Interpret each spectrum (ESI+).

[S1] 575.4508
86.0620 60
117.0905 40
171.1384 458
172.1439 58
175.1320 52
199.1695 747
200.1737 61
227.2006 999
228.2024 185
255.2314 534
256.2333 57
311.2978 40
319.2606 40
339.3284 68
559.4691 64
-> Best ion formula, uncertain: C32H63O8+. Confidence 0.64. Observed at 8.7 min.
Assigned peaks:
  117.0905: C6H13O2+
  171.1384: C10H19O2+
  175.1320: C9H19O3+
  199.1695: C12H23O2+
  227.2006: C14H27O2+
  255.2314: C16H31O2+
Ranked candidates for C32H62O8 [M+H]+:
  CCCCCCCCCCCCCC(=O)OCCOCCOCCOCCOCCOC(=O)CCCCCCC (in silico) 0.16
  something else 0.84

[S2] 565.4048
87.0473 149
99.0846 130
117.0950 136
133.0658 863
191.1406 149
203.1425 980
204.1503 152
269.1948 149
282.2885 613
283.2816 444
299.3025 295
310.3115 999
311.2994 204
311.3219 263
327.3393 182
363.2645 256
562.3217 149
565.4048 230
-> Composition C40H53O2+; not identified further. This scan alone may not settle the call. Some main peaks are unassigned, so the spectrum may be mixed. Observed at 8.8 min.

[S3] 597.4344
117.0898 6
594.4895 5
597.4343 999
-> Best ion formula, uncertain: C32H62NaO8+. Another ion of the same compound would help confirm this. Observed at 8.7 min.

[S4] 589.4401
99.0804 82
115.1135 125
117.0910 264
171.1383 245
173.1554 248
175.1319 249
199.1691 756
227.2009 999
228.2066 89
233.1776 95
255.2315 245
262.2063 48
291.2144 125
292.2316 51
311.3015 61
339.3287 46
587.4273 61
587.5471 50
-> By mass alone: 171.1383 C10H19O2+, 117.0910 C6H13O2+, 99.0804 C6H11O+. Observed at 8.7 min.

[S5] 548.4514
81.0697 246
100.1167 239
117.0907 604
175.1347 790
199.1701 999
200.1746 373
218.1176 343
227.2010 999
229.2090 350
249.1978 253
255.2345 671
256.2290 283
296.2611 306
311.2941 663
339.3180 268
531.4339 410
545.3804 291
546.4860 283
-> Best ion formula, uncertain: C30H62NO7+. This scan alone may not settle the call. Observed at 8.8 min.

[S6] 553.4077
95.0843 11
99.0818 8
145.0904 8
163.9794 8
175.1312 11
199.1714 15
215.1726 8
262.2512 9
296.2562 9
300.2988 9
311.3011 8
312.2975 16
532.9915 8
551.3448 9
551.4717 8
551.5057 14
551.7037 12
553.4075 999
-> Composition C30H58NaO7+; not identified further. Another ion of the same compound would help confirm this. Observed at 8.8 min.

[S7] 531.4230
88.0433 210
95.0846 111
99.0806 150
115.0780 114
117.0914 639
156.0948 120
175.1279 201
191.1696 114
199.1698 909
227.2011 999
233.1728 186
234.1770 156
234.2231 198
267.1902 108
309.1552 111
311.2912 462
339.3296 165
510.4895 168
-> By mass alone: 117.0914 C6H13O2+, 99.0806 C6H11O+. Tentative formulas, best first: C34H59O2S+ (score 0.18, explains 33%). Observed at 8.8 min.

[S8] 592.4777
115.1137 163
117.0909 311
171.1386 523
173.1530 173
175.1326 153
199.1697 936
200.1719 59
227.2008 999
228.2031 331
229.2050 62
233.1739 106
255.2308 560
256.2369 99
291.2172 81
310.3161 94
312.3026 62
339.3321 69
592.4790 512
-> Best ion formula, uncertain: C32H66NO8+. Another ion of the same compound would help confirm this. Confidence 0.76. Observed at 8.7 min.
Assigned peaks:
  117.0909: C6H13O2+
  171.1386: C10H19O2+
  173.1530: C10H21O2+
  175.1326: C9H19O3+
  199.1697: C12H23O2+
  227.2008: C14H27O2+
  233.1739: C12H25O4+
  291.2172: C15H31O5+
  592.4790: C32H66NO8+ precursor

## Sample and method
Organism or sample type: Homo sapiens
Mass spectrometer: maXis
Study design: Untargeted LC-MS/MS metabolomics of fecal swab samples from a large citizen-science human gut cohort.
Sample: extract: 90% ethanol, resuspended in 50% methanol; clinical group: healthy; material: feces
Project: AmericanGut3K dataset
